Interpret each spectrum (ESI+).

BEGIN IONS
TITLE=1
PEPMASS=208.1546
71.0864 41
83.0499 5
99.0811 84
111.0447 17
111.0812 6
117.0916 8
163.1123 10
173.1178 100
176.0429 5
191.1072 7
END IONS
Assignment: [M+NH4]+ of C9H18O4; best candidate, uncertain: [(2R)-2,3-dihydroxypropyl] hexanoate, CCCCCC(=O)OCC(O)CO. Likely class: Glycerolipids. Confidence 0.52. Retention time: 819 s.
Peak assignments: 71.0864 C5H11+ | 83.0499 C5H7O+ | 99.0811 C6H11O+ | 111.0447 C6H7O2+ (loss of C3H15NO2) | 111.0812 C7H11O+ (loss of C2H11NO3) | 117.0916 C6H13O2+ (loss of C3H9NO2) | 173.1178 C9H17O3+ (loss of H2O + NH3)
Ranked candidates for C9H18O4 [M+NH4]+: [(2R)-2,3-dihydroxypropyl] hexanoate, CCCCCC(=O)OCC(O)CO: 0.52 | not listed: 0.48

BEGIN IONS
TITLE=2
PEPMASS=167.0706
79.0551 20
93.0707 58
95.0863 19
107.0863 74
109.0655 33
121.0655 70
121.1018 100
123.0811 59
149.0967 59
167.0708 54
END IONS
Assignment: Ion formula C9H11O3+; adduct and structure open. Confidence 1.00. Retention time: 812 s.
Peak assignments: 79.0551 C6H7+ (loss of C3H4O3) | 93.0707 C7H9+ (loss of C2H2O3) | 95.0863 C7H11+ (loss of C2O3) | 109.0655 C7H9O+ (loss of C2H2O2) | 121.0655 C8H9O+ (loss of CH2O2) | 123.0811 C8H11O+ (loss of CO2) | 167.0708 precursor

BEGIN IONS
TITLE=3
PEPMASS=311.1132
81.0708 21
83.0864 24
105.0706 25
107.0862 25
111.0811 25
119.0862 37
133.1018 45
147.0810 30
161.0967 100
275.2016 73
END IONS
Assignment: Tentative composition C15H19O7+. Confidence 0.76. Retention time: 809 s.
Peak assignments: 81.0708 C6H9+ | 83.0864 C6H11+ | 105.0706 C8H9+ | 107.0862 C8H11+ | 111.0811 C7H11O+ | 119.0862 C9H11+ | 133.1018 C10H13+ | 147.0810 C10H11O+ | 161.0967 C11H13O+

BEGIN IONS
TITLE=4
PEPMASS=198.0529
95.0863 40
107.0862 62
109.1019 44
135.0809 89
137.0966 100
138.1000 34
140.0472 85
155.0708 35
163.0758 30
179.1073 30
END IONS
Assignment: Not annotated. Retention time: 818 s.

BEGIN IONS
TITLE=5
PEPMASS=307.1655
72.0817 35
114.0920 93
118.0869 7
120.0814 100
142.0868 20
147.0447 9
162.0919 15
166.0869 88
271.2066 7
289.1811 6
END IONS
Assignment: [M+H]+ of C16H22N2O4; a weak lead is Acetyl-valyl-phenylalanine, CC(=O)NC(C(=O)NC(Cc1ccccc1)C(=O)O)C(C)C or something close to it. Confidence 0.52. Retention time: 802 s.
Peak assignments: 72.0817 C4H10N+ | 114.0920 C6H12NO+ | 118.0869 C5H12NO2+ | 120.0814 C8H10N+ | 142.0868 C7H12NO2+ | 147.0447 C9H7O2+ | 162.0919 C10H12NO+ | 166.0869 C9H12NO2+
Ranked candidates for C16H22N2O4 [M+H]+: Acetyl-valyl-phenylalanine, CC(=O)NC(C(=O)NC(Cc1ccccc1)C(=O)O)C(C)C: 0.52 | not listed: 0.48

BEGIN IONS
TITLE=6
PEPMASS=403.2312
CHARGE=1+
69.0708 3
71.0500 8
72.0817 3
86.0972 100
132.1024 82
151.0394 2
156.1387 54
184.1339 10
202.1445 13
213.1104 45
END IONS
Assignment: By mass alone: 86.0972 C5H12N+, 71.0500 C4H7O+. Commonly read as 86.0972 (leucine or isoleucine immonium), though other structures fit. Retention time: 821 s.

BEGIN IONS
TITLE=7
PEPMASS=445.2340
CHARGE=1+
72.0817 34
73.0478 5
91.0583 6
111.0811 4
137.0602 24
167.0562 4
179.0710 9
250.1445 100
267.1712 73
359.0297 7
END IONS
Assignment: [M+H]+ of C24H32N2O6; best candidate, uncertain: JBIR-94, COc1cc(CCC(=O)NCCCCNC(=O)CCc2ccc(O)c(OC)c2)ccc1O. Likely class: Phenols. Confidence 0.68. Retention time: 786 s.
Peak assignments: 72.0817 C4H10N+ | 137.0602 C8H9O2+ | 179.0710 C10H11O3+ | 250.1445 C14H20NO3+ | 267.1712 C14H23N2O3+
Ranked candidates for C24H32N2O6 [M+H]+: JBIR-94, COc1cc(CCC(=O)NCCCCNC(=O)CCc2ccc(O)c(OC)c2)ccc1O: 0.68 | not listed: 0.32

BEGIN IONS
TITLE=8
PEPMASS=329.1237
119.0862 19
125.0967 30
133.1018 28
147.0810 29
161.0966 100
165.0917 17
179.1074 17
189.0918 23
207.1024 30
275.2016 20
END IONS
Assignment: Tentative composition C15H21O8+. Confidence 0.63. Retention time: 810 s.
Peak assignments: 119.0862 C9H11+ | 125.0967 C8H13O+ | 133.1018 C10H13+ | 147.0810 C10H11O+ | 161.0966 C11H13O+ | 165.0917 C10H13O2+ | 179.1074 C11H15O2+ | 189.0918 C12H13O2+ | 207.1024 C12H15O3+

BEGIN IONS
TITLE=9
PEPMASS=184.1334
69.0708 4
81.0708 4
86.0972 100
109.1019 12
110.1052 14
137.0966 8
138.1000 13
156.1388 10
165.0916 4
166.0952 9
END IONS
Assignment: Ion C10H18NO2+, likely [M+H]+ of C10H17NO2; structure open. Confidence 0.80. Retention time: 822 s.
Peak assignments: 69.0708 C5H9+ | 86.0972 C5H12N+ (loss of C5H6O2) | 109.1019 C8H13+ (loss of C2H5NO2) | 137.0966 C9H13O+ (loss of CH5NO) | 156.1388 C9H18NO+ (loss of CO)

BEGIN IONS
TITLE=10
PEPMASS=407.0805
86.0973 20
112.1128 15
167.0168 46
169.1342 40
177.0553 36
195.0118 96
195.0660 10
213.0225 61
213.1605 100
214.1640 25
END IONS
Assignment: By mass alone: 112.1128 C7H14N+, 86.0973 C5H12N+. Commonly read as 86.0973 (leucine or isoleucine immonium), though other structures fit. Tentative formulas, best first: C11H23N2O10S2+ 0.15. Retention time: 800 s.

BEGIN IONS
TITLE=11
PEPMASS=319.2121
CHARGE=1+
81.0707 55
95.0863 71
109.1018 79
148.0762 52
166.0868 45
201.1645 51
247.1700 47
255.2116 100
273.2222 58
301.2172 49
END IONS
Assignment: Tentative composition C16H31O6+. This ion alone may not settle the call. Confidence 0.77. Retention time: 820 s.
Peak assignments: 81.0707 C6H9+ | 95.0863 C7H11+ | 109.1018 C8H13+ | 201.1645 C15H21+ | 247.1700 C16H23O2+ (loss of H8O4)

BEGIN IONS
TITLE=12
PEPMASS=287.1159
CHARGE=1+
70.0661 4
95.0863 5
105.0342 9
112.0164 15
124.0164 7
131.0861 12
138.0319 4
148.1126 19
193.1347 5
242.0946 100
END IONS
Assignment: Losses from the precursor: CH3NO to 242.0946. By mass alone: 148.1126 C10H14N+, 131.0861 C10H11+, 95.0863 C7H11+. Tentative formulas, best first: C12H20N2O4P+ 0.31. Retention time: 788 s.

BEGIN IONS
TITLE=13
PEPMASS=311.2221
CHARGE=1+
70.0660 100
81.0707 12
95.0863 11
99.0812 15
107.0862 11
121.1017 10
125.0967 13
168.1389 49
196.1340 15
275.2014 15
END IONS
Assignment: Losses from the precursor: 2 H2O to 275.2014. By mass alone: 125.0967 C8H13O+, 121.1017 C9H13+, 107.0862 C8H11+, 99.0812 C6H11O+, 95.0863 C7H11+, 81.0707 C6H9+, 70.0660 C4H8N+. Commonly read as 70.0660 (proline immonium), though other structures fit. Retention time: 820 s.

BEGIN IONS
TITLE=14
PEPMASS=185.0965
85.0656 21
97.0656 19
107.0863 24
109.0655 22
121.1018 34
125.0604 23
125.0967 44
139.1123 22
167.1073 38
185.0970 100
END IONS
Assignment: Tentative composition C13H13O+. Possibly formed in the source. Retention time: 792 s.

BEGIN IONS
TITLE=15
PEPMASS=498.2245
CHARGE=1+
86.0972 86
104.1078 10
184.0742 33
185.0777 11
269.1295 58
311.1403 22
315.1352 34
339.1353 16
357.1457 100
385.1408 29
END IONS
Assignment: By mass alone: 104.1078 C5H14NO+, 86.0972 C5H12N+. Tentative formulas, best first: C26H32N3O7+ 0.44. Retention time: 789 s.

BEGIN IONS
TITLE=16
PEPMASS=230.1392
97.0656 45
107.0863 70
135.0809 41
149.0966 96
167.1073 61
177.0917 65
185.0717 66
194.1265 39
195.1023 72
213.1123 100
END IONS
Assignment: Ion formula C11H20NO4+; adduct and structure open. Confidence 1.00. Retention time: 808 s.
Peak assignments: 97.0656 C6H9O+ | 107.0863 C8H11+ | 135.0809 C9H11O+ (loss of C2H9NO3) | 149.0966 C10H13O+ (loss of CH7NO3) | 167.1073 C10H15O2+ (loss of CH5NO2) | 177.0917 C11H13O2+ (loss of 2 H2O + NH3) | 195.1023 C11H15O3+ (loss of H2O + NH3)

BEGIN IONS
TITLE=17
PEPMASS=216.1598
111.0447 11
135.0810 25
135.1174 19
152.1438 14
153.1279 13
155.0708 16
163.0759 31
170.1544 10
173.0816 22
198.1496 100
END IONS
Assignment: Ion C11H22NO3+, likely [M+H]+ of C11H21NO3; structure open. Confidence 0.76. Retention time: 814 s.
Peak assignments: 111.0447 C6H7O2+ | 135.0810 C9H11O+ (loss of C2H11NO2) | 135.1174 C10H15+ (loss of CH7NO3) | 152.1438 C10H18N+ (loss of CH2O2 + H2O) | 153.1279 C10H17O+ (loss of CH5NO2) | 170.1544 C10H20NO+ (loss of CH2O2) | 198.1496 C11H20NO2+ (loss of H2O)

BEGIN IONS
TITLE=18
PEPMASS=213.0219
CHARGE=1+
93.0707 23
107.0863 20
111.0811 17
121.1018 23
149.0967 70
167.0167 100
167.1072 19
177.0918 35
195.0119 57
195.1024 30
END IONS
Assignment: Ion C9H9O4S+, likely [M+H]+ of C9H8O4S; structure open. Some main peaks are unassigned, so the spectrum may be mixed. Retention time: 801 s.

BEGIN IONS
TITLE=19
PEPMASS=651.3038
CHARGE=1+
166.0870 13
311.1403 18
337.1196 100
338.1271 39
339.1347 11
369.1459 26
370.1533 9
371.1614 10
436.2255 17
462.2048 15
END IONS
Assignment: Tentative composition C34H43N4O9+. Confidence 0.54. Retention time: 822 s.
Peak assignments: 166.0870 C9H12NO2+ | 311.1403 C18H19N2O3+ | 337.1196 C19H17N2O4+ | 338.1271 C19H18N2O4+• | 339.1347 C19H19N2O4+ | 369.1459 C20H21N2O5+ | 370.1533 C17H24NO8+ | 371.1614 C20H23N2O5+ | 436.2255 C25H30N3O4+ | 462.2048 C26H28N3O5+

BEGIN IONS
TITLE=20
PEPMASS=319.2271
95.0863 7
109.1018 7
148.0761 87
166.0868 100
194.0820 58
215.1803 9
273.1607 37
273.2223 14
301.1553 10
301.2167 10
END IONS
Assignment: Ion formula C20H31O3+; adduct and structure open. This scan alone may not settle the call. Some main peaks are unassigned, so the spectrum may be mixed. Retention time: 803 s.

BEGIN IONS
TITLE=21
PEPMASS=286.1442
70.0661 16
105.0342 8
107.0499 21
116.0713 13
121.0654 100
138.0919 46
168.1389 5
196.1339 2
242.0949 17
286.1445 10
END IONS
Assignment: [M+H]+ of C17H19NO3; a weak lead is 3-(4-hydroxyphenyl)-N-[2-(4-hydroxyphenyl)ethyl]propanamide, O=C(CCc1ccc(O)cc1)NCCc1ccc(O)cc1 or something close to it. Likely class: Phenols. Confidence 0.52. Retention time: 799 s.
Peak assignments: 70.0661 C4H8N+ | 105.0342 C7H5O+ | 107.0499 C7H7O+ | 116.0713 C5H10NO2+ | 121.0654 C8H9O+ | 138.0919 C8H12NO+ | 242.0949 C15H14O3+• | 286.1445 precursor
Ranked candidates for C17H19NO3 [M+H]+: 3-(4-hydroxyphenyl)-N-[2-(4-hydroxyphenyl)ethyl]propanamide, O=C(CCc1ccc(O)cc1)NCCc1ccc(O)cc1: 0.40 | not listed: 0.60

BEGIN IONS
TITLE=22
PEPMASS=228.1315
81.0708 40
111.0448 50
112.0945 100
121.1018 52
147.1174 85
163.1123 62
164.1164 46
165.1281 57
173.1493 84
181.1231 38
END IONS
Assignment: Losses from the precursor: CH2O2 + H2O to 164.1164. Retention time: 783 s.

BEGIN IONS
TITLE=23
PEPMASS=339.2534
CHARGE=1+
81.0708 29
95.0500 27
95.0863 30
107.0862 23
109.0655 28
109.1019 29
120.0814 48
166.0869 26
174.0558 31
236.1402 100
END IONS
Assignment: By mass alone: 120.0814 C8H10N+, 109.1019 C8H13+, 109.0655 C7H9O+, 107.0862 C8H11+, 95.0863 C7H11+, 95.0500 C6H7O+, 81.0708 C6H9+. Commonly read as 120.0814 (phenylalanine immonium), though other structures fit. Retention time: 818 s.

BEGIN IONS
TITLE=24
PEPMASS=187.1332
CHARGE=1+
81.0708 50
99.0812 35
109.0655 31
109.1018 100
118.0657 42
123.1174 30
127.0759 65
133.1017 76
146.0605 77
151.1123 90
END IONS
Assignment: Ion C10H19O3+, likely [M+H]+ of C10H18O3; structure open. Confidence 0.78. Retention time: 802 s.
Peak assignments: 81.0708 C6H9+ | 99.0812 C6H11O+ (loss of C4H8O2) | 109.0655 C7H9O+ (loss of C3H10O2) | 109.1018 C8H13+ (loss of C2H6O3) | 123.1174 C9H15+ (loss of CH2O2 + H2O) | 127.0759 C7H11O2+ (loss of C3H8O) | 133.1017 C10H13+ (loss of 3 H2O) | 151.1123 C10H15O+ (loss of 2 H2O)

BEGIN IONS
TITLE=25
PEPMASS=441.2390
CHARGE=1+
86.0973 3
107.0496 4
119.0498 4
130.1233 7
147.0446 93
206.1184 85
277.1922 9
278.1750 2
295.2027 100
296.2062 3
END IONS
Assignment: Ion C25H33N2O5+, likely [M+H]+ of C25H32N2O5; structure open. Confidence 0.76. Retention time: 781 s.
Peak assignments: 130.1233 C7H16NO+ | 147.0446 C9H7O2+ | 206.1184 C12H16NO2+ | 277.1922 C16H25N2O2+ | 295.2027 C16H27N2O3+

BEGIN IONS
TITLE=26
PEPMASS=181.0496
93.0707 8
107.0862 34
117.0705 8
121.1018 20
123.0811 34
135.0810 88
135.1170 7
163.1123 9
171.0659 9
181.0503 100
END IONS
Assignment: Ion formula C9H9O4+; adduct and structure open. Possibly formed in the source. Some main peaks are unassigned, so the spectrum may be mixed. Retention time: 823 s.

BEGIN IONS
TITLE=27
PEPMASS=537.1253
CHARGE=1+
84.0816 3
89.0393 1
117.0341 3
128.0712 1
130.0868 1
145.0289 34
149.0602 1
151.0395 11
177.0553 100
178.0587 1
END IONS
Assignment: Tentative composition C24H25O14+. Confidence 0.66. Retention time: 784 s.
Peak assignments: 145.0289 C9H5O2+ | 151.0395 C8H7O3+ | 177.0553 C10H9O3+

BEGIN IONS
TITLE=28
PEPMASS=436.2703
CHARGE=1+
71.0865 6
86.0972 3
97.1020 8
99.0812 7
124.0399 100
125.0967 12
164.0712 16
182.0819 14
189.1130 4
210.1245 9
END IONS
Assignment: Tentative composition C24H38NO6+. Confidence 0.59. Retention time: 819 s.
Peak assignments: 71.0865 C5H11+ | 97.1020 C7H13+ | 99.0812 C6H11O+ | 124.0399 C6H6NO2+ | 125.0967 C8H13O+ | 164.0712 C9H10NO2+ | 182.0819 C9H12NO3+

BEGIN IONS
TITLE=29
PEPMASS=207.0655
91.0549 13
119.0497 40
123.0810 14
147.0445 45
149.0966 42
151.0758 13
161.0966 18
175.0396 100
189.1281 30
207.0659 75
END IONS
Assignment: Tentative composition C11H11O4+. This spectrum alone may not be enough to confirm it. Confidence 0.53. Retention time: 813 s.
Peak assignments: 91.0549 C7H7+ | 119.0497 C8H7O+ (loss of C3H4O3) | 123.0810 C8H11O+ (loss of C3O3) | 147.0445 C9H7O2+ (loss of C2H4O2) | 151.0758 C9H11O2+ (loss of C2O2) | 175.0396 C10H7O3+ (loss of CH4O) | 207.0659 precursor

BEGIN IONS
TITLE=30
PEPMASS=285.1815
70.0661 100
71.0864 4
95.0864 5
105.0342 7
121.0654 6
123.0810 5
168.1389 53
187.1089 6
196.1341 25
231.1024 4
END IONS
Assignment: Ion C14H25N2O4+, likely [M+H]+ of C14H24N2O4; structure open. Likely class: Carboxylic acids and derivatives. Confidence 0.80. Retention time: 795 s.
Peak assignments: 70.0661 C4H8N+ | 71.0864 C5H11+ | 95.0864 C7H11+ | 105.0342 C7H5O+ | 121.0654 C8H9O+ | 123.0810 C8H11O+ | 168.1389 C10H18NO+ | 187.1089 C8H15N2O3+ (loss of C6H10O) | 196.1341 C11H18NO2+ (loss of C3H7NO2)

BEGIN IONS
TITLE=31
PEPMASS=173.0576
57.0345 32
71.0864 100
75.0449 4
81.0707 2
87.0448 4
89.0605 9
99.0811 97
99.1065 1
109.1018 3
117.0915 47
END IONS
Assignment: Tentative composition C9H10NaO2+. This ion alone may not settle the call. Some main peaks are unassigned, so the spectrum may be mixed. Retention time: 822 s.

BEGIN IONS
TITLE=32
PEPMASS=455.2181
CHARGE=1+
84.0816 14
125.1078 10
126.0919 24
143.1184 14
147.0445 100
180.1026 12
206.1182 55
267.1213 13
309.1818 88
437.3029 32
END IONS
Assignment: By mass alone: 125.1078 C7H13N2+, 84.0816 C5H10N+. Tentative formulas, best first: C25H31N2O6+ 0.14. Retention time: 789 s.

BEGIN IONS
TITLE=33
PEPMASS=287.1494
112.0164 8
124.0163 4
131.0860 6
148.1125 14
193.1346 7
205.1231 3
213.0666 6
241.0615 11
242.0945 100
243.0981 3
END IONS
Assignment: By mass alone: 148.1125 C10H14N+. Retention time: 792 s.

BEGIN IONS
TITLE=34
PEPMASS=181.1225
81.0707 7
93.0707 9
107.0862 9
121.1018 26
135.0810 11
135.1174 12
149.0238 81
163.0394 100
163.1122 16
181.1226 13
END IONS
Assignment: Ion formula C11H17O2+; adduct and structure open. Some main peaks are unassigned, so the spectrum may be mixed. Retention time: 781 s.

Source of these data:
Organism or sample type: Mus musculus
Instrument: Q-Exactive
Study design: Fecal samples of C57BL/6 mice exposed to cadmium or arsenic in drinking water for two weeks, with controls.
Time: 2 weeks exposure
Strain: C57BL/6
Method: nanoLC Q-Exactive positive DDA
Medium: drinking water
Material: feces
Project: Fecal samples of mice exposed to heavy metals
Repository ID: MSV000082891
